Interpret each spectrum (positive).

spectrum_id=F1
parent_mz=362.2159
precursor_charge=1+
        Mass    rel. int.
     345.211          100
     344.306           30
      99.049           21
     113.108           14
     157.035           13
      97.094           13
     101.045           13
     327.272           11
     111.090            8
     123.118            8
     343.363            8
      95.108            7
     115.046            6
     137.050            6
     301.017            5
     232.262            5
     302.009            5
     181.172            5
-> Ion formula C17H32NO7+; adduct and structure open. A better scan would help confirm this. Elutes at 8.9 min.

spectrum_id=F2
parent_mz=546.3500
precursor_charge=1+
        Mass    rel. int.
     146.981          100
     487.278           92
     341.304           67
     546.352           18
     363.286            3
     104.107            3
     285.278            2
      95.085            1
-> Likely the lipid LPC 18:0 (C26H54NO7P, [M+Na]+). Elutes at 8.8 min.
Peaks:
  146.981: C2H5NaO4P+
  341.304: C21H41O3+
  487.278: C23H45NaO7P+
  546.352: C26H54NNaO7P+ (precursor)

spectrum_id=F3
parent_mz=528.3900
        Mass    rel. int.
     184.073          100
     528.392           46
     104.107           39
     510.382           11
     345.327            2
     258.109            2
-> Formula candidates: C28H55N3O4P+, score 0.09. Fragments with one fitting formula: 104.107 C5H14NO+. Possible markers: 104.107 (choline). Elutes at 7.8 min.

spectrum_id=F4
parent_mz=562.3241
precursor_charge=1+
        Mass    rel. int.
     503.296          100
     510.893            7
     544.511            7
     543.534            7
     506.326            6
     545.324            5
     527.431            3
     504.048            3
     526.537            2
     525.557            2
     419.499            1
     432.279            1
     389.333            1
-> Ion formula C26H54KNO7P+; adduct and structure open. A better scan would help confirm this. Some main peaks are unassigned, so the spectrum may be mixed. Elutes at 9.2 min.

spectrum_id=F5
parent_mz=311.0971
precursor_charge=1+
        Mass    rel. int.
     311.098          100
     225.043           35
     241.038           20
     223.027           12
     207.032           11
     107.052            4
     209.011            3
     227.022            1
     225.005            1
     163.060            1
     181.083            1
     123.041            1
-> Likely siloxane background ion. Elutes at 8.4 min.

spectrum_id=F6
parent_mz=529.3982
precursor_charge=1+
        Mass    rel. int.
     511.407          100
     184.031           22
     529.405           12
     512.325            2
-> Ion formula probably C32H53N2O4+. Some main peaks are unassigned, so the spectrum may be mixed. Elutes at 8.1 min.

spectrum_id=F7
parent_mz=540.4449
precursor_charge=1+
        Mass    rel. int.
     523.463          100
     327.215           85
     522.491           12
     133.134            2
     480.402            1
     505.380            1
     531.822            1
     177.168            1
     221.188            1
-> Ion formula probably C28H62NO8+. A better scan would help confirm this. Some main peaks are unassigned, so the spectrum may be mixed. Elutes at 8.5 min.

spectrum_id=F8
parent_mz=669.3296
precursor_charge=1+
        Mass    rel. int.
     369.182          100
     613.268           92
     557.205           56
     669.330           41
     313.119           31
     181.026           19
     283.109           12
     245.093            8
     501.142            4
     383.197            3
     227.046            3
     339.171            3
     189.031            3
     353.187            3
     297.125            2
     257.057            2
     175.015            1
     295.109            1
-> Formula candidates: C34H55O9P2+, score 0.21. Neutral losses: C4H8 to 613.268. Elutes at 8.9 min.

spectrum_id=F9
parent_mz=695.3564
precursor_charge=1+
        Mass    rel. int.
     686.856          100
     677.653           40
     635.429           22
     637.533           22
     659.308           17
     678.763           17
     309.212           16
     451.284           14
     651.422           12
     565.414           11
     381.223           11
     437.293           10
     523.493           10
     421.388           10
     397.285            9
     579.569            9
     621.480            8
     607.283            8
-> Ion formula probably C35H57N2O8P2+. Another ion of the same compound would help confirm this. Elutes at 7.9 min.

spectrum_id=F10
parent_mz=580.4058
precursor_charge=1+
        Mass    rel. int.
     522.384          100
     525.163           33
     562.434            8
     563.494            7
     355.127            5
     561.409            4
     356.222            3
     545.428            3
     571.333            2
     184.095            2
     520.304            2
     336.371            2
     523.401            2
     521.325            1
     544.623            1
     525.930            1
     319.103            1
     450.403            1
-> Ion formula probably C28H59N3O7P+. A better scan would help confirm this. Elutes at 7.9 min.

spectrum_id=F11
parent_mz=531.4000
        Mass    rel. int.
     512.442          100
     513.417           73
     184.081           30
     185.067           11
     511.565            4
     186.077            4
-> Ion formula probably C33H55O5+. A better scan would help confirm this. Some main peaks are unassigned, so the spectrum may be mixed. Elutes at 7.8 min.

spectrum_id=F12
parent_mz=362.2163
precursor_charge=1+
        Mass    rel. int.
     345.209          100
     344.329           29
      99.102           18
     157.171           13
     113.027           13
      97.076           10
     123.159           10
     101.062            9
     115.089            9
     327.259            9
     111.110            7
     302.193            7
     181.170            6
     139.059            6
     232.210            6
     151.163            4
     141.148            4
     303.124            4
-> Ion formula C17H32NO7+; adduct and structure open. A better scan would help confirm this. Elutes at 8.2 min.

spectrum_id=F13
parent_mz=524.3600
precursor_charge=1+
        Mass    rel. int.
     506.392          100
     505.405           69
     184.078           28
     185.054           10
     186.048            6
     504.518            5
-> Ion formula probably C26H53NO7P+. The selected precursor is its M+2 isotope peak. Elutes at 7.8 min.

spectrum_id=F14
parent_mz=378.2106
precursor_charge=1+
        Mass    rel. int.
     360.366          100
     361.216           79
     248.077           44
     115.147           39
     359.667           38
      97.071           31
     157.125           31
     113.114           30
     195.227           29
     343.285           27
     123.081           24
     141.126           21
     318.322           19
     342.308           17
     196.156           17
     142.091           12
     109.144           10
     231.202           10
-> Fragments with one fitting formula: 123.081 C8H11O+. Elutes at 7.9 min.

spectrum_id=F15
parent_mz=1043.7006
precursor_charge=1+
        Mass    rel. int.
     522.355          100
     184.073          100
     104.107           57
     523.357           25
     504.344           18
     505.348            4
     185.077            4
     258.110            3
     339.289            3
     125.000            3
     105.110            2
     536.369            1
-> Ion formula C52H105N2O14P2+; adduct and structure open. Elutes at 7.8 min.
Peaks:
  104.107: C5H14NO+
  184.073: C5H15NO4P+

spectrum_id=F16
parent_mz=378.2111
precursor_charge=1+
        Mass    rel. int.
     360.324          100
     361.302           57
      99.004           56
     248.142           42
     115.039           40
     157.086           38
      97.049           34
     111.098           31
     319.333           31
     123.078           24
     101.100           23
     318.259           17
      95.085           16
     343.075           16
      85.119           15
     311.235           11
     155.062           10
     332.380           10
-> Ion formula probably C17H32NO8+. A better scan would help confirm this. Elutes at 8.7 min.

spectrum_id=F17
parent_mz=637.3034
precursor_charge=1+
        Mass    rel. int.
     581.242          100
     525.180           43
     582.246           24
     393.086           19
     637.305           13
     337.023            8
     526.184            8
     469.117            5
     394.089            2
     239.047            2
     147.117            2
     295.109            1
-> Ion formula probably C33H51O8P2+. Elutes at 7.9 min.
Ranked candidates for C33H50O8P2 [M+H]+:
  CC(C)(C)c1ccc(OP2(=O)OCC3(CO2)COP(=O)(Oc2ccc(C(C)(C)C)cc2C(C)(C)C)OC3)c(C(C)(C)C)c1: 0.47
  something else: 0.53
Peaks:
  337.023: C11H15O8P2+
  393.086: C15H23O8P2+
  469.117: C21H27O8P2+
  525.180: C25H35O8P2+
  581.242: C29H43O8P2+
  637.305: C33H51O8P2+ (precursor)

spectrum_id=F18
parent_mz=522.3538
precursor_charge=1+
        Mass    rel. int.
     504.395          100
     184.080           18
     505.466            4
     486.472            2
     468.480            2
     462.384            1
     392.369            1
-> Ion formula C26H53NO7P+; adduct and structure open. A better scan would help confirm this. Some main peaks are unassigned, so the spectrum may be mixed. Elutes at 8.3 min.

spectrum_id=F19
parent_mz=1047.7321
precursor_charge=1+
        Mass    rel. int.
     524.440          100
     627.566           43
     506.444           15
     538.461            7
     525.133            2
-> Ion formula C52H109N2O14P2+; adduct and structure open. A better scan would help confirm this. Some main peaks are unassigned, so the spectrum may be mixed. Elutes at 9.2 min.

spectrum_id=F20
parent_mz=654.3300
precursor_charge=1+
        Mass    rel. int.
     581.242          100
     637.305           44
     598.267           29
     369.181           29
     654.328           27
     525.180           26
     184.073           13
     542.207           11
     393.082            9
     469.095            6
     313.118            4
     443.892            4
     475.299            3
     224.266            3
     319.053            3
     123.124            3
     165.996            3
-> Ion formula probably C33H54NO8P2+. A better scan would help confirm this. Elutes at 7.9 min.
Peaks:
  184.073: C5H15NO4P+
  369.181: C19H30O5P+
  525.180: C25H35O8P2+
  542.207: C25H38NO8P2+
  581.242: C29H43O8P2+
  598.267: C29H46NO8P2+
  637.305: C33H51O8P2+
  654.328: C33H54NO8P2+ (precursor)

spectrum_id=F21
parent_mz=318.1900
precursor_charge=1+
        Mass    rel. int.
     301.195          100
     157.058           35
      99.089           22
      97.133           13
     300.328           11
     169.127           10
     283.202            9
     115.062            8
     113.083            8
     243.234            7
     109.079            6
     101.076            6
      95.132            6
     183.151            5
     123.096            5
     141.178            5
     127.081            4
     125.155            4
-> Ion formula C15H28NO6+; adduct and structure open. A better scan would help confirm this. Some main peaks are unassigned, so the spectrum may be mixed. Elutes at 8.5 min.

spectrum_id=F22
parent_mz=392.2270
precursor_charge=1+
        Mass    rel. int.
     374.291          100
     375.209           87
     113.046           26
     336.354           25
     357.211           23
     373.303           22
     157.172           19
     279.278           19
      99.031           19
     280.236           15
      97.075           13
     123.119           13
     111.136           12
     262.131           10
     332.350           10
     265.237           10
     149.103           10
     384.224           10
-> Ion formula probably C18H34NO8+. A better scan would help confirm this. Elutes at 8.6 min.

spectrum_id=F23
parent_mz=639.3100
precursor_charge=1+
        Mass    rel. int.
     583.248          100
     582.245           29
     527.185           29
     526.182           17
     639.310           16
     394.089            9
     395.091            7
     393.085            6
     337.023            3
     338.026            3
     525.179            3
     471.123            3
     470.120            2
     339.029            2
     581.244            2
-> Formula candidates: C31H47N2O12+, score 0.16. Neutral losses: C4H8 to 583.248. Elutes at 7.9 min.

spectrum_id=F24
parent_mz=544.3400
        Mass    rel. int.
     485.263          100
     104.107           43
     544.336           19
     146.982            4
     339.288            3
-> Ion formula probably C28H51NO7P+. Elutes at 7.8 min.

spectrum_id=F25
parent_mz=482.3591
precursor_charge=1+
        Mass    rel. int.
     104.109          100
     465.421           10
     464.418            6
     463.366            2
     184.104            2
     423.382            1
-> Ion formula C24H53NO6P+; adduct and structure open. A better scan would help confirm this. Some main peaks are unassigned, so the spectrum may be mixed. Elutes at 8.3 min.

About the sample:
MS platform: LTQ Velos ETD
Run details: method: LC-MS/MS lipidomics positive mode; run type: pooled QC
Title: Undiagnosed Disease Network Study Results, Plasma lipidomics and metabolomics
